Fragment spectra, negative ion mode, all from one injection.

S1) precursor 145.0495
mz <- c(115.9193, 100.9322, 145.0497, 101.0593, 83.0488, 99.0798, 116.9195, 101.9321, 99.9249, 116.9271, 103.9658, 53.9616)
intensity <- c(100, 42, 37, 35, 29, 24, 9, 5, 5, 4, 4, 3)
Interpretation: Likely inorganic or metal-containing ion. This scan alone may not settle the call. (p = 0.78) The spectrum may be mixed. Observed at 29.4 min. Collision energy 21.5.

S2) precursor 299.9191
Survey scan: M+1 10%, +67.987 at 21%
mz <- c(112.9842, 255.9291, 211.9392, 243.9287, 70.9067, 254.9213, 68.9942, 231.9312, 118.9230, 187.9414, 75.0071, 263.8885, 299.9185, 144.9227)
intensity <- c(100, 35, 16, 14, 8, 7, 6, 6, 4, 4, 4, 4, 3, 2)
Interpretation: Likely inorganic or metal-containing ion. (p = 0.80). Observed at 29.4 min. Collision energy 21.5.

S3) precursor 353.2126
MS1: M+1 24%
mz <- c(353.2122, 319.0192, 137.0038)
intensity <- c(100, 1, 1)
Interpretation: Best ion formula, uncertain: C23H29O3-. This scan alone may not settle the call. Observed at 29.4 min. Collision energy 21.5.

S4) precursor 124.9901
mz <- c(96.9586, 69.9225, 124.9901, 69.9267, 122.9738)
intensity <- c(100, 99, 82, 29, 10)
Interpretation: Likely inorganic or metal-containing ion. (p = 0.65). Observed at 29.4 min. Collision energy 21.5.

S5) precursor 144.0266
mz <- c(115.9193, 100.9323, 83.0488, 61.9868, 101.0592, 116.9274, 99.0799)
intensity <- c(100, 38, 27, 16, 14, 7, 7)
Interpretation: Likely inorganic or metal-containing ion. (p = 0.80) The spectrum may be mixed. Observed at 29.4 min. Collision energy 21.5.

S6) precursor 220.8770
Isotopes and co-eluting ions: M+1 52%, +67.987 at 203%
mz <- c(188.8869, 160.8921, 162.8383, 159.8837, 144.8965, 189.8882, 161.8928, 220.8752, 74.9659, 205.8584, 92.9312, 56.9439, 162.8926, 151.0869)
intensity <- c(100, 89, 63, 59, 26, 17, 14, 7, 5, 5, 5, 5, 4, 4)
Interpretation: Likely inorganic or metal-containing ion. (p = 0.80). Observed at 29.4 min. Collision energy 21.5.

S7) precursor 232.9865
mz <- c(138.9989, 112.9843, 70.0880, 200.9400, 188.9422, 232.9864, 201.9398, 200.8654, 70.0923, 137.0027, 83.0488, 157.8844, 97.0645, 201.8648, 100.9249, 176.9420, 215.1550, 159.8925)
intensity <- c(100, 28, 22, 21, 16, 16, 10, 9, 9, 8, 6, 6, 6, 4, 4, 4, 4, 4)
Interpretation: Likely inorganic or metal-containing ion. (p = 0.80) The spectrum may be mixed. Observed at 29.4 min. Collision energy 21.5.

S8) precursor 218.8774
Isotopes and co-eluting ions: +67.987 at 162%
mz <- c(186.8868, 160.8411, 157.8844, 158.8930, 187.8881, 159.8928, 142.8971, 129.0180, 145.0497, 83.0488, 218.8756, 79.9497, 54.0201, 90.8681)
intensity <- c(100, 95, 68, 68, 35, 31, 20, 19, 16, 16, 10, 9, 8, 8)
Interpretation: Likely inorganic or metal-containing ion. (p = 0.80). Observed at 29.5 min. Collision energy 21.5.

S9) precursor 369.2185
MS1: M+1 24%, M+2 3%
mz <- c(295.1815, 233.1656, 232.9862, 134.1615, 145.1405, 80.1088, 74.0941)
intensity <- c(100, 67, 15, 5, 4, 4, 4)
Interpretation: Formula candidates: C22H29N2O3- (60% of fragment height). Top candidate: [M-H]- of C22H30N2O3. Assuming C22H29N2O3-: peaks explained: 295.1815 C19H23N2O-, 233.1656 C14H21N2O-. Observed at 29.5 min. Collision energy 21.5.

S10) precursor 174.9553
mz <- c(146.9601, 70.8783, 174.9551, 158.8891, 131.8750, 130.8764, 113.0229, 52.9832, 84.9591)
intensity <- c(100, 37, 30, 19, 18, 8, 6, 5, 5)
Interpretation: Likely inorganic or metal-containing ion. (p = 0.80) The spectrum may be mixed. Observed at 29.5 min. Collision energy 21.5.

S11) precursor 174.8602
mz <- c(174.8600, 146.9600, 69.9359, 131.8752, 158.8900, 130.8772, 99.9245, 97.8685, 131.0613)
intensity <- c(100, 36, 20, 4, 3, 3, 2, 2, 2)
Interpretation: Likely inorganic or metal-containing ion. (p = 0.80) The spectrum may be mixed. Observed at 29.5 min. Collision energy 21.5.

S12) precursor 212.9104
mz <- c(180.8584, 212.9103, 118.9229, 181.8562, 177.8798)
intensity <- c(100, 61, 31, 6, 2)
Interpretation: Likely inorganic or metal-containing ion. (p = 0.80) The spectrum may be mixed. Observed at 29.5 min. Collision energy 21.5.

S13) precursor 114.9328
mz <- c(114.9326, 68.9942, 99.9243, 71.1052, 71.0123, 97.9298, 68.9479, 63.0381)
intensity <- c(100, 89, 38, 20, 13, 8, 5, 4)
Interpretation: Likely inorganic or metal-containing ion. This scan alone may not settle the call. (p = 0.78) The spectrum may be mixed. Observed at 29.5 min. Collision energy 21.5.

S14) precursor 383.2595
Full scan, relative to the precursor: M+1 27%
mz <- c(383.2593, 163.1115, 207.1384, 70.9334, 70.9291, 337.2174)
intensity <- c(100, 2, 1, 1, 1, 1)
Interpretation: Composition C25H35O3-; not identified further. This scan alone may not settle the call. Observed at 29.5 min. Collision energy 21.5.

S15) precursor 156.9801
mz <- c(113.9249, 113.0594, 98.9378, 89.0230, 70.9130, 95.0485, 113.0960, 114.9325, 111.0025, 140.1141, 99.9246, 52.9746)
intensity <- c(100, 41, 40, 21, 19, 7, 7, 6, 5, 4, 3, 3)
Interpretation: Likely inorganic or metal-containing ion. (p = 0.80) The spectrum may be mixed. Observed at 29.5 min. Collision energy 21.5.

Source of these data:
Source: Solanum lycopersicum
MS platform: Thermo Q Exactive Plus Orbitrap
Material: roots
Strain: Moneymaker
Treatment: hypoxia (48 h waterlogging)
Extract: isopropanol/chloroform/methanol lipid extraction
Method: C30 reversed phase, negative mode
Sample: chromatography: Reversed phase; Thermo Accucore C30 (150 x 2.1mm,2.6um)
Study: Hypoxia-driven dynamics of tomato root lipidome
